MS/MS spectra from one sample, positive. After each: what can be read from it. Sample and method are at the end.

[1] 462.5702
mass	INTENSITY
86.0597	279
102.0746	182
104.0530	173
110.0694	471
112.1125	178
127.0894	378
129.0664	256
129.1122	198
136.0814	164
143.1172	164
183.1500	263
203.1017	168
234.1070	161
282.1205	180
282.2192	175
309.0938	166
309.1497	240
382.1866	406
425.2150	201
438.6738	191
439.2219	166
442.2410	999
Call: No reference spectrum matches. No confident formula. Fragments with one fitting formula: 129.1122 C5H13N4+, 112.1125 C7H14N+, 86.0597 C4H8NO+. RT 173 s.

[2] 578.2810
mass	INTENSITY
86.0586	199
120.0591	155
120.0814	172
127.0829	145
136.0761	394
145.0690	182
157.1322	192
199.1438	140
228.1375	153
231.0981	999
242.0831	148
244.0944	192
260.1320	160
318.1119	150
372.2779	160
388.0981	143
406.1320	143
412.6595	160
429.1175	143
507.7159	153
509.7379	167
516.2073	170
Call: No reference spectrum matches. No confident formula. Fragments with one fitting formula: 136.0761 C8H10NO+, 120.0814 C8H10N+. Often a marker: 136.0761 (tyrosine immonium), 120.0814 (phenylalanine immonium); isomers are possible. RT 189 s.

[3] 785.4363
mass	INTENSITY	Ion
85.0252	114
185.1566	117
187.0657	106
193.0173	111
226.1208	101
227.1204	129
227.1740	149
262.1063	119
293.0396	103
309.9850	101
310.2049	208
312.1938	109
342.1285	107
359.1557	999
360.1604	175
540.2119	107	C17H32N8O12+•
555.4484	141
577.9906	103
579.3103	101
609.2202	117
622.5588	150
785.4365	103	precursor
Call: Likely formula C35H60N8O12 ([M+H]+, ion C35H61N8O12+). This scan alone may not settle the call. RT 204 s.

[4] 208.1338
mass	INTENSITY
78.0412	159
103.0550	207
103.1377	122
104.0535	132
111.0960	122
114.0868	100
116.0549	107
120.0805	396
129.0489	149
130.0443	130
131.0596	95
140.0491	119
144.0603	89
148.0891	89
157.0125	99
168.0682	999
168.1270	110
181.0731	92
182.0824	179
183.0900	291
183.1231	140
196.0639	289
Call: Ion formula probably C12H18NO2+. Much of the strong signal is not assigned to this ion. RT 218 s.

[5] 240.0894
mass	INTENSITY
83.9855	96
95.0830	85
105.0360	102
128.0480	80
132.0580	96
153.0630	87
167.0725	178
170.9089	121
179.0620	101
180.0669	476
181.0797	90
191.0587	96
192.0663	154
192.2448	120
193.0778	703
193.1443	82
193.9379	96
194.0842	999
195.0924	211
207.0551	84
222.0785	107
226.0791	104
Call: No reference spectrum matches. No confident formula. Mass differences fit H2O to 222.0785, CH2O2 to 194.0842, C2H4O2 to 180.0669. RT 296 s.

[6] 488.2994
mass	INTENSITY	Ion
183.1165	27	C14H15+
209.1312	28
211.1457	19
213.1629	19	C16H21+
225.1657	16
227.1443	25	C16H19O+
227.1809	17
265.1407	36	C13H22NaO4+
319.2492	22	C17H35O5+
320.2378	18	C23H30N+
337.2545	33	C24H33O+
338.2553	19	C16H36NO6+
412.2845	87
413.2699	147	C26H37O4+ (loss of H6NNaO2)
414.2789	30
452.2811	17
458.2650	17	C25H39NaO6+•
468.2442	16
470.2881	111	C26H41NNaO5+ (loss of H2O)
471.2928	27
486.2540	33
488.2994	999	precursor
Call: Ion formula probably C26H43NNaO6+. Class: Steroids and steroid derivatives. RT 304 s.

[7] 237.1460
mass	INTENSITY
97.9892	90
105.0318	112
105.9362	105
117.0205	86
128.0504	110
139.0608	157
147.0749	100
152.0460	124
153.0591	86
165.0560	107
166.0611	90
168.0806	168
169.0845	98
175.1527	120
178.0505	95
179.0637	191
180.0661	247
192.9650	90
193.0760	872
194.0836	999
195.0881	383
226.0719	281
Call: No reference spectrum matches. No confident formula. RT 327 s.

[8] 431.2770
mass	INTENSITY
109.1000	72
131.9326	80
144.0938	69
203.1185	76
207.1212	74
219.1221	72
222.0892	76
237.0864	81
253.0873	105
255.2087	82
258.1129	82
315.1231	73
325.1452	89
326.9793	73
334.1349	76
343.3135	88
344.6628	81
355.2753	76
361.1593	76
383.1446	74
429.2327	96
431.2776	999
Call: Ion formula probably C24H40NaO5+. Another ion of the same compound would help confirm this. RT 332 s.

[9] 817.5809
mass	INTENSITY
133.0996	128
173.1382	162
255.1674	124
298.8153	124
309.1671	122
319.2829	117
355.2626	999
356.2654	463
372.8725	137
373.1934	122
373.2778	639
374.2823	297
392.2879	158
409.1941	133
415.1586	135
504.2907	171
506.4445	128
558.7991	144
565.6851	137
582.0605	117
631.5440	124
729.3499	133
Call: Ion formula probably C48H81O10+. Much of the strong signal is not assigned to this ion. RT 333 s.

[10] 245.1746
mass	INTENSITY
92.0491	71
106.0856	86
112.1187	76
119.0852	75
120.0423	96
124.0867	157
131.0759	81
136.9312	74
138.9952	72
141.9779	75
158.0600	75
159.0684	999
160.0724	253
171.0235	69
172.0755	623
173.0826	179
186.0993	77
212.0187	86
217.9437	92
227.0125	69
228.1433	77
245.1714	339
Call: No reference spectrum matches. No confident formula. Fragments with one fitting formula: 92.0491 C6H6N+. RT 335 s.

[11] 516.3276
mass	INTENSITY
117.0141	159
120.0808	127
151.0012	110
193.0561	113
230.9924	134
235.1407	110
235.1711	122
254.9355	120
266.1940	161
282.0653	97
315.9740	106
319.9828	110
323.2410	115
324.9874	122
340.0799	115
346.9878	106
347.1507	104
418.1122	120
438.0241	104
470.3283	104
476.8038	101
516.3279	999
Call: Ion formula probably C28H47NNaO6+. Another ion of the same compound would help confirm this. RT 336 s.

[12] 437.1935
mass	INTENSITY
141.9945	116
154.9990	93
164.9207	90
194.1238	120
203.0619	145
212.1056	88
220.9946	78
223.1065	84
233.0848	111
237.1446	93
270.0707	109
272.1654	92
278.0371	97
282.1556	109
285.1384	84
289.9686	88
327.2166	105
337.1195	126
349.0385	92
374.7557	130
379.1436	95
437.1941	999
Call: Ion formula probably C24H30NaO6+. This scan alone may not settle the call. RT 369 s.

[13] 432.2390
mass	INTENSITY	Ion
81.9955	100
91.0582	109
105.0700	125	C8H9+
107.0837	179
117.0743	106
119.0853	999	C9H11+
119.1048	177
120.0879	200
135.0811	505	C9H11O+
136.0833	113
145.0258	124
179.9281	106
189.0231	113
196.0367	106	C9H8O5+•
201.1008	102
210.1243	100	C12H18O3+•
252.1441	104	C10H22NO6+
253.1013	109
280.9482	109
282.1455	106	C15H22O5+•
311.1545	104
373.2296	113
Call: Ion formula probably C24H34NO6+. RT 372 s.

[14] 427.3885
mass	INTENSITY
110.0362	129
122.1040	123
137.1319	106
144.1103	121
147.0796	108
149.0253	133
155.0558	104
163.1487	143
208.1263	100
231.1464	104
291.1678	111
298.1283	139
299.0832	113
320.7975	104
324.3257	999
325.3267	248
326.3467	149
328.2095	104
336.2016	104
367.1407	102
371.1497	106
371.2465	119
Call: Ion formula probably C25H51N2O3+. This scan alone may not settle the call. Much of the strong signal is not assigned to this ion. RT 416 s.

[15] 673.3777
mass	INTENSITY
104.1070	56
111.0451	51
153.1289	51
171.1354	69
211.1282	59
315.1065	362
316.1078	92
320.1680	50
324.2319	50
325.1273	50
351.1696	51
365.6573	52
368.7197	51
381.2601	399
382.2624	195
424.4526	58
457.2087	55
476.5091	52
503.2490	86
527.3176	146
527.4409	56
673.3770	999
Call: Likely formula C32H58O13 ([M+Na]+, ion C32H58NaO13+). RT 417 s.

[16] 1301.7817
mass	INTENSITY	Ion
127.0402	83
154.1375	95
163.1538	75
171.1378	182	C10H19O2+
172.1445	125
188.8781	72
189.1472	188	C10H21O3+
221.0801	84	C12H13O4+
239.0870	127	C19H11+
257.1038	130
293.1229	499	C12H21O8+
294.1310	118
340.7400	86
341.2668	97	C20H37O4+
342.2696	107
359.2815	999
359.3395	77
360.2826	340
365.2276	96	C28H29+
403.1653	81
674.3809	109
797.4398	117	C34H69O20+
Call: Likely formula C64H116O26 ([M+H]+, ion C64H117O26+). This scan alone may not settle the call. RT 421 s.

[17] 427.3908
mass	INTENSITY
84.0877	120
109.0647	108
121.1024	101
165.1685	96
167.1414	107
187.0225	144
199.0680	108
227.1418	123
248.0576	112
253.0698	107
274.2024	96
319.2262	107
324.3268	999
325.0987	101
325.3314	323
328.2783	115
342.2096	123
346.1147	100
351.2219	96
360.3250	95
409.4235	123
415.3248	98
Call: The ion is C25H51N2O3+. This scan alone may not settle the call. RT 442 s.

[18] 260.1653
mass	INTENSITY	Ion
99.0409	86
103.0550	171	C8H7+
132.0491	83
133.0538	134
133.1019	92	C10H13+
134.0645	89
136.9313	69
141.0251	95
146.0579	278
147.0684	288	C9H9NO+•
150.1110	95
159.0659	71
162.0593	72
171.0756	75
175.0627	999	C10H9NO2+•
175.0945	121
176.0657	89
184.1035	71
188.0707	356	C11H10NO2+ (loss of C5H12)
189.0740	140
202.0872	83	C12H12NO2+ (loss of C4H10)
260.1660	780	precursor
Call: Likely 2-heptyl-3-hydroxy-4(1H)-Quinolone, CCCCCCCc1nc2ccccc2c(O)c1O or a close isomer (C16H21NO2, [M+H]+). Class: Quinolines and derivatives. RT 445 s.
Candidates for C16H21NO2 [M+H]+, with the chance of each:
  2-heptyl-3-hydroxy-4(1H)-Quinolone, CCCCCCCc1nc2ccccc2c(O)c1O: 0.43
  something else: 0.57

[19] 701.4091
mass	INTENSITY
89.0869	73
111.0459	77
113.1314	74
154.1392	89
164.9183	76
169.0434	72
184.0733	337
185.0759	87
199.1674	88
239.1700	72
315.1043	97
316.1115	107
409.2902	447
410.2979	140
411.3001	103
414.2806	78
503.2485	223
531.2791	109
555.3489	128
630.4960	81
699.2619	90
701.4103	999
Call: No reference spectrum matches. Formula candidates: C41H54FN4O5+, score 0.28. Mass differences fit C6H10O4 to 555.3489. Fragments with one fitting formula: 113.1314 C8H17+. RT 460 s.

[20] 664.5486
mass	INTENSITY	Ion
135.1183	83
164.1074	93	C10H14NO+
191.1112	89
262.0398	93
264.2808	87
276.1279	93
295.1568	91
304.2596	107
321.2408	303	C20H33O3+
322.2003	93	C18H28NO4+
322.2429	129
323.2231	94	C19H31O4+
343.2187	90
345.8890	101
363.1338	95
363.2681	86	C26H35O+
365.2705	83
366.2975	999	C22H40NO3+
367.1714	83
367.2923	179
375.1443	83
409.2253	87
Call: Ion formula probably C40H74NO6+. This scan alone may not settle the call. RT 469 s.

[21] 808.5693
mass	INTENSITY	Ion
164.9413	118
184.0747	999	C12H10NO+
184.1064	123
185.0847	232
291.2260	125
337.2710	136	C21H37O3+
342.2870	136
349.2431	120
350.2607	184
367.0233	140
379.2408	149
390.3022	112	C24H40NO3+
409.2548	125
479.2614	129	C19H44O11P+
490.9756	120
494.5585	131
552.6751	127
649.1544	127
707.0206	120
759.3773	127
804.6365	114
808.5729	322	precursor
Call: Likely formula C42H82NO11P ([M+H]+, ion C42H83NO11P+). Class: Glycerophospholipids. RT 475 s.
Candidates, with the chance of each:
  CCCCCCCCCCCCCCCC(=O)OCC(COP(=O)([O-])OCC[N+](C)(C)C)OC(=O)CCCCCCCC1OOC(CCCCCCCC)O1 as [M+H]+: 0.38
  CCCCCCCCCCCCCCCC(=O)OCC(COP(=O)(O)OCC[N+](C)(C)C)OC(=O)CCCCCCCC1OOOC1CCCCCCCC as [M]+: 0.07
  something else: 0.55

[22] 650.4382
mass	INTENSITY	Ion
107.0850	120	C8H11+
109.0999	124	C8H13+
182.9132	120
184.0733	999	C5H15NO4P+
184.1007	114
219.1720	161
243.1107	126	C11H17NO5+•
252.2323	120	C16H30NO+
265.1798	155	C16H25O3+
304.2618	122	C20H34NO+
313.2907	120	C23H37+
321.2401	182	C20H33O3+
325.0231	136
326.1996	120	C18H31O3P+•
336.2381	136	C16H34NO6+
348.2662	136
348.9714	147
349.2379	126	C21H33O4+
350.2644	270
355.3013	142	C25H39O+
393.2905	132
474.2202	145
Call: A weak lead: PC 25:1;O, C33H64NO9P, [M+H]+. RT 477 s.

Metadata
Organism: Pseudomonas aeruginosa
Acquired on: maXis
This injection: treatment: bicarbonate; strain: PACF08
Study: Bicarbonate and Pseudomonas 3D
Keywords: 3D Microbial culture
